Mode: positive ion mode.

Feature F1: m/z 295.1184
295.1206:100[C15H19O6+ precursor] 277.1089:78[C15H17O5+ (H2O lost)] 249.1117:74[C14H17O4+ (CH2O2 lost)] 231.1016:71[C14H15O3+ (CH2O2 + H2O lost)] 203.1064:48[C13H15O2+ (C2H4O4 lost)] 189.0909:45[C12H13O2+] 259.0973:45[C15H15O4+ (2 H2O lost)] 161.0960:33[C11H13O+] 250.1073:33 124.0759:33 235.0944:33 217.0861:30[C13H13O3+ (C2H6O3 lost)] 207.1013:26[C12H15O3+ (C3H4O3 lost)] 213.0913:23[C14H13O2+ (CH6O4 lost)] 277.1455:23 175.0752:22[C11H11O2+] 259.1338:21 185.0961:21[C13H13O+] 175.1117:20[C12H15O+] 187.1116:20[C13H15O+] 109.0650:20[C7H9O+] 147.0805:19[C10H11O+] 159.1169:18[C12H15+] 145.1009:17[C11H13+] 184.0965:17 162.0404:17 163.1119:17[C11H15O+] 105.0703:17[C8H9+]
Call: Likely formula C15H18O6 ([M+H]+, ion C15H19O6+). Confidence 0.89. RT = 205 s.
Candidates for C15H18O6 [M+H]+, with the chance of each: Merrilactone A, CC12OC3C4(C)C(=O)OCC4(C)C4(CC1O)OC(=O)CC324 0.10 | not listed 0.90

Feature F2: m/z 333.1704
333.1707:100[C19H25O5+ precursor] 315.1599:52[C19H23O4+ (H2O lost)] 287.1647:34[C18H23O3+ (CH2O2 lost)] 315.1238:29 269.1539:23[C18H21O2+ (CH2O2 + H2O lost)] 297.1488:22[C19H21O3+ (2 H2O lost)] 273.1492:20[C17H21O3+ (C2H4O2 lost)] 109.0651:19[C7H9O+] 255.1383:18[C17H19O2+ (C2H6O3 lost)] 111.0446:17[C6H7O2+] 97.0650:17[C6H9O+] 227.1435:16[C16H19O+] 113.0598:16[C6H9O2+] 287.1285:16[C17H19O4+ (C2H6O lost)] 315.1965:15 123.0803:14[C8H11O+] 107.0860:14[C8H11+] 161.0964:14[C11H13O+] 175.1120:13[C12H15O+] 297.1133:13 213.1289:13[C15H17O+] 149.0961:13[C10H13O+] 95.0858:13[C7H11+] 121.1013:12[C9H13+] 241.1591:12[C17H21O+ (C2H4O4 lost)] 171.1171:12[C13H15+] 269.1184:12[C17H17O3+ (C2H8O2 lost)] 83.0492:12[C5H7O+]
Call: Composition C19H25O5+; not identified further. This scan alone may not settle the call. Confidence 0.96. RT = 280 s

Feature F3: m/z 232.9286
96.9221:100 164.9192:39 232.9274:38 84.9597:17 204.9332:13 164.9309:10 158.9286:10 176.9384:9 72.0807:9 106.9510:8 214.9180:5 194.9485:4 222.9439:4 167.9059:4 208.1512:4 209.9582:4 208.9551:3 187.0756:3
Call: Likely inorganic or metal-containing ion. Confidence 0.80. RT = 45 s

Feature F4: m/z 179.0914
73.0285:100[C3H5O2+] 89.0599:12[C4H9O2+ (C3H6O3 lost)] 133.0649:2 151.0757:2 105.0703:2
Call: Ion formula probably C7H15O5+. Confidence 0.63. RT = 146 s.
Candidates for C7H14O5 [M+H]+, with the chance of each: 2-[2-(2-hydroxyethoxy)ethoxy]ethyl formate, O=COCCOCCOCCO 0.40 | not listed 0.60

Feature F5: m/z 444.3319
315.1807:100[C16H27O6+ (piece *c1ccc(OCCOCCOCCOCCOCCO)cc1)] 89.0599:71 121.0650:55[C8H9O+] 133.0860:54 57.0702:48[C4H9+ (piece *C(C)(C)C)] 165.0911:40[C10H13O2+] 427.3053:38[C24H43O6+ (NH3 lost)] 277.2165:18 209.1173:17[C12H17O3+] 233.1905:16[C16H25O+ (piece *CCOc1ccc(C(C)(C)CC(C)(C)C)cc1)] 123.0805:10[C8H11O+] 74.0965:10 147.0804:10[C10H11O+] 177.1121:9 97.0652:7[C6H9O+] 227.1275:6[C12H19O4+] 109.0652:6[C7H9O+] 113.0601:5[C6H9O2+] 93.0703:5[C7H9+] 169.0862:5[C9H13O3+] 149.0963:4[C10H13O+] 130.1588:4 139.0753:3 137.0961:3 99.0444:3 271.1550:3 111.0806:3 116.0528:3
Call: [M+NH4]+ of C24H42O6, probably CC(C)(C)CC(C)(C)c1ccc(OCCOCCOCCOCCOCCO)cc1. Class: Benzene and substituted derivatives. Confidence 0.76. RT = 345 s.
Candidates for C24H42O6 [M+NH4]+, with the chance of each: CC(C)(C)CC(C)(C)c1ccc(OCCOCCOCCOCCOCCO)cc1 0.76 | not listed 0.24

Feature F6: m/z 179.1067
179.1066:100[C11H15O2+ precursor] 137.0960:61[C9H13O+ (C2H2O lost)] 136.0882:19 121.1013:7[C9H13+ (C2H2O2 lost)] 133.1012:5[C10H13+ (CH2O2 lost)] 161.0963:5[C11H13O+ (H2O lost)] 151.1119:5[C10H15O+ (CO lost)] 135.0803:3[C9H11O+ (C2H4O lost)] 95.0859:3[C7H11+ (C4H4O2 lost)] 119.0859:3[C9H11+ (C2H4O2 lost)] 73.0285:3[C3H5O2+] 155.9749:3 109.1014:2[C8H13+ (C3H2O2 lost)] 123.0803:2 161.1321:2 120.0527:2 107.0859:2 123.1170:2 93.0699:2 81.0699:2 105.0700:2 109.0649:2 121.0649:2 112.9669:1 137.0598:1
Call: Likely formula C11H14O2 ([M+H]+, ion C11H15O2+). Confidence 0.83. RT = 338 s.
Candidates for C11H14O2 [M+H]+, with the chance of each: 3-acetyl-2,4,4-trimethylcyclohexa-2,5-dien-1-one, CC(=O)C1=C(C)C(=O)C=CC1(C)C 0.16 | 2,6-dimethyl-6-(2-oxopropyl)cyclohexa-2,4-dien-1-one, CC(=O)CC1(C)C=CC=C(C)C1=O 0.10 | 5-acetyl-4,6,6-trimethylcyclohexa-2,4-dien-1-one, CC(=O)C1=C(C)C=CC(=O)C1(C)C 0.07 | not listed 0.67

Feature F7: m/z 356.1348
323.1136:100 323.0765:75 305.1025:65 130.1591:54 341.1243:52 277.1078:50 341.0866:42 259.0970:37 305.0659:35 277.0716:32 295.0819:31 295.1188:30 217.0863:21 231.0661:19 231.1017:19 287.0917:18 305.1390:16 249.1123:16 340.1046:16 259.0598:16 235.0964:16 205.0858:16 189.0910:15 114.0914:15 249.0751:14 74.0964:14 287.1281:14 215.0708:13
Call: Ion formula probably C16H22NO8+. This scan alone may not settle the call. RT = 175 s

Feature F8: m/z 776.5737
89.0599:100[C4H9O2+] 133.0860:52[C6H13O3+] 57.0701:25[C4H9+] 71.0856:23[C5H11+] 130.1591:21 85.1014:18[C6H13+] 177.1122:18[C8H17O4+] 87.0443:12[C4H7O2+] 73.0648:10[C4H9O+] 117.0913:10[C6H13O2+] 257.2477:7[C16H33O2+] 776.5723:6[C38H82NO14+ precursor] 74.0965:5 301.2739:5[C18H37O3+] 97.1017:4 99.1173:4 111.1170:3 759.5497:3 131.0702:3 221.1392:3 130.0867:3 175.0969:3 69.0699:2 169.1955:2 83.0856:2 113.1328:2 213.2221:2 107.0710:2
Call: Ion formula probably C38H82NO14+. Class: Organooxygen compounds. Confidence 0.85. RT = 546 s

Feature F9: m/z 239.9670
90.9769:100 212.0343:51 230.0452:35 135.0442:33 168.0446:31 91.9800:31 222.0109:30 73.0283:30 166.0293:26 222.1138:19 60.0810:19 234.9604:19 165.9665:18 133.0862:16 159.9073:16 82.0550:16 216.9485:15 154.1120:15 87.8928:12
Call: Likely inorganic or metal-containing ion. This scan alone may not settle the call. Confidence 0.78. RT = 45 s

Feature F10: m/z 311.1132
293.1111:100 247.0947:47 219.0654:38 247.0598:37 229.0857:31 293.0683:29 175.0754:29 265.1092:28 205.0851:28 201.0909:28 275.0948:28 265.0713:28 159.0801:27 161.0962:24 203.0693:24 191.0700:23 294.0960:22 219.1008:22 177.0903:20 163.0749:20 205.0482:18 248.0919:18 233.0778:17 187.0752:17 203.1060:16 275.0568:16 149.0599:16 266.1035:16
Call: Mass differences fit CH2O2 to 265.1092, C2H6O to 265.0713, C6H10O5 to 149.0599. Formula: undetermined. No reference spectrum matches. RT = 163 s

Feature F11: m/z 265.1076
119.0493:100[C8H7O+] 247.1694:88 137.0960:76[C9H13O+] 129.0546:49[C6H9O3+] 69.0335:49[C4H5O+] 219.1743:46 74.0964:43 72.0808:42 265.1054:35[C14H17O5+ precursor] 123.0806:30[C8H11O+] 83.0492:29[C5H7O+] 111.0443:27[C6H7O2+] 229.1585:26 109.1014:26[C8H13+] 111.0807:24[C7H11O+] 182.9021:23 58.0654:22 95.0859:17[C7H11+] 107.0855:17[C8H11+] 81.0337:17[C5H5O+] 211.1482:16 69.0698:16[C5H9+] 121.1014:15[C9H13+] 137.0597:14[C8H9O2+] 163.1117:14[C11H15O+] 219.1398:14 99.0443:14[C5H7O2+] 119.0855:14[C9H11+]
Call: Ion formula probably C14H17O5+. Confidence 0.80. RT = 370 s.
Candidates for C14H16O5 [M+H]+, with the chance of each: Cc1ccc(C(=O)OC2COC3C(O)COC23)cc1 0.15 | COc1ccc(C2OCC3OC=CC(O)C3O2)cc1 0.06 | [(3S)-3-formyloxyoxolan-2-yl]methyl 4-methylbenzoate, Cc1ccc(C(=O)OCC2OCCC2OC=O)cc1 0.04 | not listed 0.75

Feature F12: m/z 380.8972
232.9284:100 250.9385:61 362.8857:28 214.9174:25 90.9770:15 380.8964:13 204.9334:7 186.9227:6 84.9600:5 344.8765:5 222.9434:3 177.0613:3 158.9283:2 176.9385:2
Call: Likely inorganic or metal-containing ion. Confidence 0.80. RT = 44 s

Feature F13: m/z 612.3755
105.0702:100[C8H9+] 89.0598:71[C4H9O2+] 133.0859:51[C6H13O3+] 269.1536:22[C18H21O2+] 225.1278:18[C16H17O+] 130.1590:16 177.1119:15[C8H17O4+] 74.0965:11 595.3472:11[C32H51O10+ (NH3 lost)] 121.0649:10[C8H9O+] 87.0443:10[C4H7O2+] 165.0907:9[C10H13O2+] 131.0853:8[C10H11+] 313.1790:6[C20H25O3+] 147.0806:4[C10H11O+] 612.3799:4[C32H54NO10+ precursor] 131.0702:4[C6H11O3+] 251.1433:4 209.1175:3 175.0965:3 73.0648:2 123.0808:2 491.2843:2 130.0865:2 295.1710:2 221.1391:2
Call: Likely formula C32H50O10 ([M+NH4]+, ion C32H54NO10+). Confidence 0.89. RT = 409 s.
Candidates for C32H50O10 [M+NH4]+, with the chance of each: CC(c1ccccc1)c1ccc(OCCOCCOCCOCCOCCOCCOCCOCCOCCO)cc1 (in silico) 0.09 | OCCOCCOCCOCCOCCOCCOCCOCCOCCOc1ccccc1CCc1ccccc1 (in silico) 0.03 | not listed 0.88

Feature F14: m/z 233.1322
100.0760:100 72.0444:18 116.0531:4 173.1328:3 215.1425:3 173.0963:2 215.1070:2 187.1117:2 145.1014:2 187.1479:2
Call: Fragments with one fitting formula: 72.0444 C3H6NO+. Ranked ion formulas (unconfirmed): C10H21N2O2S+ (57% of fragment height). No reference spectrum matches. RT = 329 s

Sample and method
Source given for the study: Cyanobacteria
Mass spectrometer: Q Exactive
Preparation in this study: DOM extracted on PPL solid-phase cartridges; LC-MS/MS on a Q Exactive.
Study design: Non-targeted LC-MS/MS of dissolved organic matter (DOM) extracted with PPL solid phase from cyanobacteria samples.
Extract: PPL solid phase extraction
Material: dissolved organic matter PPL extract
Title: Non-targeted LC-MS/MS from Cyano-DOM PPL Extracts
